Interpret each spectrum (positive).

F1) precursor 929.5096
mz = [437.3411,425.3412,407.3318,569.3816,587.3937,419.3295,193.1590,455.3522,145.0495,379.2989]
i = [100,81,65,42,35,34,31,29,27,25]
label = ["C30H45O2+","C29H45O2+","C29H43O+","","C35H55O7+","","C13H21O+","C30H47O3+","","C27H39O+"]
-> Likely formula C47H76O18 ([M+H]+, ion C47H77O18+). Class: Prenol lipids. (p = 0.83). RT = 4.9 min

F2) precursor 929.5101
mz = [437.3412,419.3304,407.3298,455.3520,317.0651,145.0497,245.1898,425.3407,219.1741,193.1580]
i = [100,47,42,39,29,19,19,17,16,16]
label = ["C30H45O2+","C30H43O+","C29H43O+","C30H47O3+","C16H13O7+","","C17H25O+","C29H45O2+","C15H23O+",""]
-> Likely formula C47H76O18 ([M+H]+, ion C47H77O18+). (p = 0.83). RT = 4.9 min

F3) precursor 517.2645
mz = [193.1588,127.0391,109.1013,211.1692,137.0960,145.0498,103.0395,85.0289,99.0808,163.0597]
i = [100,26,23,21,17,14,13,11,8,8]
label = ["C13H21O+","C6H7O3+","C8H13+","C13H23O2+","C9H13O+","","C4H7O3+","C4H5O2+","C6H11O+","C6H11O5+"]
-> Likely formula C25H40O11 ([M+H]+, ion C25H41O11+). (p = 0.74). RT = 5.0 min

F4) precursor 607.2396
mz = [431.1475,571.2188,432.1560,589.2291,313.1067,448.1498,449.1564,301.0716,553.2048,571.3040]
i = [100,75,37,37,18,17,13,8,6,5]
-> Ion formula probably C28H40NaO13+. This scan alone may not settle the call. RT = 5.0 min

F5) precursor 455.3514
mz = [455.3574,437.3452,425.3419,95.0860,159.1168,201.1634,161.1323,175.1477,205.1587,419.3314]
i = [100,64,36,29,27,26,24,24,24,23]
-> Mass differences fit CH2O to 425.3419, 2 H2O to 419.3314. Low-mass fragments fit 161.1323 C12H17+, 159.1168 C12H15+, 95.0860 C7H11+. No formula scored well. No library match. RT = 5.0 min

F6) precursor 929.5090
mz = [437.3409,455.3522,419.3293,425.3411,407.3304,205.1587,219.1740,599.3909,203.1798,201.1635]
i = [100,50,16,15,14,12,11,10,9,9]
label = ["C30H45O2+","C30H47O3+","","C29H45O2+","C29H43O+","C14H21O+","C15H23O+","","C15H23+","C15H21+"]
-> Likely formula C47H76O18 ([M+H]+, ion C47H77O18+). (p = 0.86). RT = 5.1 min

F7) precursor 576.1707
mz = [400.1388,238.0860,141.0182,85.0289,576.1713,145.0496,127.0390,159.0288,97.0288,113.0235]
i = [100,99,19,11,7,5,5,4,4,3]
label = ["C21H22NO7+","C15H12NO2+","C6H5O4+","C4H5O2+","precursor","","C6H7O3+","C6H7O5+","",""]
-> Ion formula probably C27H30NO13+. Another ion of the same compound would help confirm this. (p = 0.65). RT = 5.1 min

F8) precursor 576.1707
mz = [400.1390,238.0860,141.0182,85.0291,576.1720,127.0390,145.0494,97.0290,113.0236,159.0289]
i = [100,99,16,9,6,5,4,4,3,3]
label = ["C21H22NO7+","C15H12NO2+","C6H5O4+","C4H5O2+","precursor","C6H7O3+","","","",""]
-> Ion formula probably C27H30NO13+. Another ion of the same compound would help confirm this. (p = 0.78). RT = 5.2 min

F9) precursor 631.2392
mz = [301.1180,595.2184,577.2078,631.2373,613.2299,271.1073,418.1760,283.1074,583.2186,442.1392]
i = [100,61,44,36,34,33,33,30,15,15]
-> Mass differences fit H2O to 613.2299, 2 H2O to 595.2184, 3 H2O to 577.2078. Candidate ion formulas, none certain: C33H35N4O9+ (score 0.25, explains 97%). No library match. RT = 5.2 min

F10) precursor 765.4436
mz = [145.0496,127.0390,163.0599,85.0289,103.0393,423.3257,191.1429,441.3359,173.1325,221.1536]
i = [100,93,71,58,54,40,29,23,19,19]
label = ["","C6H7O3+","C6H11O5+","C4H5O2+","C4H7O3+","C29H43O2+","C13H19O+","C29H45O3+","C13H17+","C14H21O2+"]
-> Likely formula C41H64O13 ([M+H]+, ion C41H65O13+). (p = 0.83). RT = 5.2 min

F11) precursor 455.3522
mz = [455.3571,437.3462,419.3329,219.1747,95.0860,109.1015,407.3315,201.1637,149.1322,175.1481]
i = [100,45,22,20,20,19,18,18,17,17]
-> Mass differences fit 2 H2O to 419.3329. Low-mass fragments fit 149.1322 C11H17+, 109.1015 C8H13+, 95.0860 C7H11+. No formula scored well. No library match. RT = 5.3 min

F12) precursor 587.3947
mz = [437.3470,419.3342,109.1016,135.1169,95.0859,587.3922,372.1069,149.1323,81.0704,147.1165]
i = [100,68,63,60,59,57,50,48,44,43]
label = ["C23H49O7+","","C8H13+","C10H15+","C7H11+","precursor","","C11H17+","C6H9+","C11H15+"]
-> Ion formula probably C35H55O7+. Class: Prenol lipids. (p = 0.89). RT = 5.3 min

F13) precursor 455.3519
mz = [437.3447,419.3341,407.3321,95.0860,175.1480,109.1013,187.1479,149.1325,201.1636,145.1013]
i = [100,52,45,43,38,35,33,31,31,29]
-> Low-mass fragments fit 149.1325 C11H17+, 145.1013 C11H13+, 109.1013 C8H13+, 95.0860 C7H11+. No formula scored well. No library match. RT = 5.3 min

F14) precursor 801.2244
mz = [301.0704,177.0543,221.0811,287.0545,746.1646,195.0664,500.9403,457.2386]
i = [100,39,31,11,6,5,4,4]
label = ["C16H13O6+","C10H9O3+","C12H13O4+","C15H11O6+","","C10H11O4+","",""]
-> Ion formula probably C38H41O19+. (p = 0.73). RT = 5.3 min.
Candidates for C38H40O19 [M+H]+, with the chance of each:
  COc1cc(C=CC(=O)OCC2OC(OC3C(Oc4c(-c5ccc(O)c(O)c5)oc5cc(C)cc(O)c5c4=O)OC(CO)C(O)C3O)C(O)C(O)C2O)ccc1O: 0.19
  something else: 0.81

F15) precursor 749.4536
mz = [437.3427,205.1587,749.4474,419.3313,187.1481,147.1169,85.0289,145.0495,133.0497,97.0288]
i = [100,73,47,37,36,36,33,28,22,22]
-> Low-mass fragments fit 147.1169 C11H15+, 97.0288 C5H5O2+, 85.0289 C4H5O2+. No formula scored well. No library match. RT = 5.4 min

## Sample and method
Species: Anthyllis vulneraria
Acquired on: Orbitrap Fusion
Study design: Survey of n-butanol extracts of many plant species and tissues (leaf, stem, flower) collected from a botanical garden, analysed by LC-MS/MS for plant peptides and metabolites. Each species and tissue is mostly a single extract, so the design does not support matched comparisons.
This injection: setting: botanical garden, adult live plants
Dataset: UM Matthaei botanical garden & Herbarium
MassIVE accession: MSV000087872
